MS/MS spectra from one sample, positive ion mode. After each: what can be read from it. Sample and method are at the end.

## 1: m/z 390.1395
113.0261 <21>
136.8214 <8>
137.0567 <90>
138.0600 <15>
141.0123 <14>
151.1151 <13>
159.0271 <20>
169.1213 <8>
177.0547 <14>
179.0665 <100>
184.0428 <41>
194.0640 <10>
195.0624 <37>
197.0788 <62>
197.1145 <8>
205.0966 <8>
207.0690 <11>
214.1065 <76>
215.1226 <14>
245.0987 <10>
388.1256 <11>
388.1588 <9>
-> Ion formula C16H24NO10+; adduct and structure open. Confidence 0.91. Eluted at 2.3 min.
Peaks: 159.0271 C6H7O5+; 169.1213 C10H17O2+; 177.0547 C10H9O3+; 184.0428 C4H10NO7+; 194.0640 C6H12NO6+; 195.0624 C10H11O4+; 197.0788 C10H13O4+; 197.1145 C11H17O3+; 214.1065 C10H16NO4+; 245.0987 C11H17O6+

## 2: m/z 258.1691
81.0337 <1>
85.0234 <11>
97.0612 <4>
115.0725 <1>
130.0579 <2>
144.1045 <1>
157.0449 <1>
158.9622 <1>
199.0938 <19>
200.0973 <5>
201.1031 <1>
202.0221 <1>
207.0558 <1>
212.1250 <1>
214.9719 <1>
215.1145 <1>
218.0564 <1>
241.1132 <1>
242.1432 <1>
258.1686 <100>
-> Ion formula C13H24NO4+; adduct and structure open. Eluted at 2.3 min.

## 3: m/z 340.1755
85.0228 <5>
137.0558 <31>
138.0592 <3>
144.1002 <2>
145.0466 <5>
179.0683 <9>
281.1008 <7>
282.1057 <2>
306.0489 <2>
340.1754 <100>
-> Ion formula probably C17H26NO6+. Eluted at 2.3 min.

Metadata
Organism: Homo sapiens
MS platform: maXis
Study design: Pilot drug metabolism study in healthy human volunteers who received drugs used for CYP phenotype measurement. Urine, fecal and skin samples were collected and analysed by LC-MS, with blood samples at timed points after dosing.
Clinical group: healthy
Material: urine
Data set: DrugMetabolism
Keywords: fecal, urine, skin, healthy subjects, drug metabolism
